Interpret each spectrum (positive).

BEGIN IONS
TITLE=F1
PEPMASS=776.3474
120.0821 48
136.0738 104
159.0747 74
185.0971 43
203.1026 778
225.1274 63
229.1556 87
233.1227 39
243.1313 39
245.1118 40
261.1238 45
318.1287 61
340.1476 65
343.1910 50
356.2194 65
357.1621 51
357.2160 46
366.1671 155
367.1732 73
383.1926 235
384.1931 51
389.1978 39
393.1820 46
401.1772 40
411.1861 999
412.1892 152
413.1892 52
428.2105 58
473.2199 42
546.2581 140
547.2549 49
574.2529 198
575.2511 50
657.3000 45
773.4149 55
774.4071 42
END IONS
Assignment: C35H50N7O13+; most likely C35H49N7O13 as [M+H]+. No structure assigned. Likely class: Polypeptides. Observed at 3.5 min.
Peak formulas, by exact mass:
- m/z 357.2160 C21H29N2O3+
- m/z 261.1238 C14H17N2O3+
- m/z 229.1556 C11H21N2O3+
- m/z 225.1274 C16H17O+
Structure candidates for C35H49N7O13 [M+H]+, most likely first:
- CC(C)CC(NC(=O)C1CCC(=O)N1)C(=O)NC(CC(=O)O)C(=O)NC(C)C(=O)NC(Cc1ccc(O)cc1)C(=O)N1CCCC1C(=O)NC(CO)C(=O)O (in silico): 10%
- not listed: 90%

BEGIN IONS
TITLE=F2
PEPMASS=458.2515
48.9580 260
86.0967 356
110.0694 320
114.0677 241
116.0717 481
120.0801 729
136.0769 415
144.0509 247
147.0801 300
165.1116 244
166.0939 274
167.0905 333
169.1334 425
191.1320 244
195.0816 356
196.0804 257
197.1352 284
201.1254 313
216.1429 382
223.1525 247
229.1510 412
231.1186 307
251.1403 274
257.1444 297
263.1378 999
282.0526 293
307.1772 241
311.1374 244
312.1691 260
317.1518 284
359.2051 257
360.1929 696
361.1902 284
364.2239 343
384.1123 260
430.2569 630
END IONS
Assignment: Losses from the precursor: CO to 430.2569. By mass alone: 120.0801 C8H10N+, 86.0967 C5H12N+. Observed at 3.8 min.

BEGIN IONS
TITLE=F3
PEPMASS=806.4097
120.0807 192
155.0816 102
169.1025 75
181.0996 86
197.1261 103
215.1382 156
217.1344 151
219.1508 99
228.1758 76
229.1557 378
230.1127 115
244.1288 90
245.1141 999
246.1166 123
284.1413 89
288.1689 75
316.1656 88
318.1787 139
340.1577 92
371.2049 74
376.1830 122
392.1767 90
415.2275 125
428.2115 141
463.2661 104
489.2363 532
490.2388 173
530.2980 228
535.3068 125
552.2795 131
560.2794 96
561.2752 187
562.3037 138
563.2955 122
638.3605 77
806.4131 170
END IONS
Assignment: [M+H]+ of C41H55N7O10; a weak lead is CC(NC(=O)C(NC(=O)C(N)Cc1ccccc1)C(C)C)C(=O)N1CCCC1C(=O)NC(Cc1ccccc1)C(=O)N1CCCC1C(=O)NC(CCC(=O)O)C(=O)O or something close to it. Likely class: Carboxylic acids and derivatives. Observed at 4.0 min.
Peak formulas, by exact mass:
- m/z 806.4131 precursor
- m/z 561.2752 C29H41N2O9+
- m/z 316.1656 C17H22N3O3+
- m/z 288.1689 C16H22N3O2+
- m/z 284.1413 C21H18N+
- m/z 229.1557 C11H21N2O3+
- m/z 228.1758 C16H22N+
- m/z 217.1344 C13H17N2O+
- m/z 215.1382 C10H19N2O3+
- m/z 181.0996 C14H13+
- m/z 155.0816 C7H11N2O2+
- m/z 120.0807 C8H10N+
Structure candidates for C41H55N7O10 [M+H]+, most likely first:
- CC(NC(=O)C(NC(=O)C(N)Cc1ccccc1)C(C)C)C(=O)N1CCCC1C(=O)NC(Cc1ccccc1)C(=O)N1CCCC1C(=O)NC(CCC(=O)O)C(=O)O: 56%
- not listed: 44%

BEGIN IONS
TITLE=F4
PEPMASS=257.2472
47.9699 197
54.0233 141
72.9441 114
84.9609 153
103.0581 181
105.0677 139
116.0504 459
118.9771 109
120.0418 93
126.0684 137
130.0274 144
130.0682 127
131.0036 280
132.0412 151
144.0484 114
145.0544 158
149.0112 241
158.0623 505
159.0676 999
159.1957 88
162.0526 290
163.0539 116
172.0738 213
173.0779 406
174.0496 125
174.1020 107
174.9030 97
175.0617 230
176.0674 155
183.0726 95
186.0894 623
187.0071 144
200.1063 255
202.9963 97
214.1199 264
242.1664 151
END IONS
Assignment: Ion formula probably C16H33O2+. Some main peaks are unassigned, so the spectrum may be mixed. Observed at 5.5 min.

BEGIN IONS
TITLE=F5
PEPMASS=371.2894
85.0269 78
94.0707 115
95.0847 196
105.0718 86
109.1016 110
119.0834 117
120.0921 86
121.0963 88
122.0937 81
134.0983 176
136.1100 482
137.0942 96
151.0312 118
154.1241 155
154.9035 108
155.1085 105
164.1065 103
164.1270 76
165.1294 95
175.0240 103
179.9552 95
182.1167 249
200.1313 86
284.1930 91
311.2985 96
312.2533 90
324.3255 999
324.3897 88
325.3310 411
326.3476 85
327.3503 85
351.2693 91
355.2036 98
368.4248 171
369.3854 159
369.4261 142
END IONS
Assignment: By mass alone: 164.1270 C7H18NO3+, 109.1016 C8H13+. Observed at 7.9 min.

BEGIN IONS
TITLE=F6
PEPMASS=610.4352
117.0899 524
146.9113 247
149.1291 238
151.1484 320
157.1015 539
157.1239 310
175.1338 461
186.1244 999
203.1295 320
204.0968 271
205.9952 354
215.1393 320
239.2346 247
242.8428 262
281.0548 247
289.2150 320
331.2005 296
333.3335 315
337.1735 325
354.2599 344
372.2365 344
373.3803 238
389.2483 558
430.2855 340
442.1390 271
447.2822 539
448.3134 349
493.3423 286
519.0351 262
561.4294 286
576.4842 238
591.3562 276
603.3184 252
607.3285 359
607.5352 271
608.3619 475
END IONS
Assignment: By mass alone: 157.1015 C12H13+, 151.1484 C11H19+. Observed at 8.5 min.

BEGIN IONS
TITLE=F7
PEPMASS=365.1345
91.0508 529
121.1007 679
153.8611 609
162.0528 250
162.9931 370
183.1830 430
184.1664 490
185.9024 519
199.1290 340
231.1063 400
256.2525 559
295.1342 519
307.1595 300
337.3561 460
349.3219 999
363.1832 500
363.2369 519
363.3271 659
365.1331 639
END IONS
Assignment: Losses from the precursor: C8H13NO5 to 162.0528. By mass alone: 121.1007 C9H13+. Observed at 11.0 min.

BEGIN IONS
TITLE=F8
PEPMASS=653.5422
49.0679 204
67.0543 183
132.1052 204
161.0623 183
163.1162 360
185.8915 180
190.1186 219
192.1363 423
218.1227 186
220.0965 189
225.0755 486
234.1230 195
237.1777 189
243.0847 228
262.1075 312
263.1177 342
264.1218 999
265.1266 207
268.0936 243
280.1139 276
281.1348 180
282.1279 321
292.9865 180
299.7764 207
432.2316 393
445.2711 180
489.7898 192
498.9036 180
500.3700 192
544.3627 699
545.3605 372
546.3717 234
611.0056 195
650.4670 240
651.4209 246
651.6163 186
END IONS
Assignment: By mass alone: 67.0543 C5H7+. Observed at 11.5 min.

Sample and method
Species named by the depositors: Homo sapiens
Instrument: maXis
Preparation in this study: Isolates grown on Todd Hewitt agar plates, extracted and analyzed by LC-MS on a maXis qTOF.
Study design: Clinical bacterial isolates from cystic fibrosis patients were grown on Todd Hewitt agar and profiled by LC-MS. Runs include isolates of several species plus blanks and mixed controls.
Medium: Todd Hewitt agar
Material: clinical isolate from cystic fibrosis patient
Data set: CF Strains Todd Hewitt Agar
MassIVE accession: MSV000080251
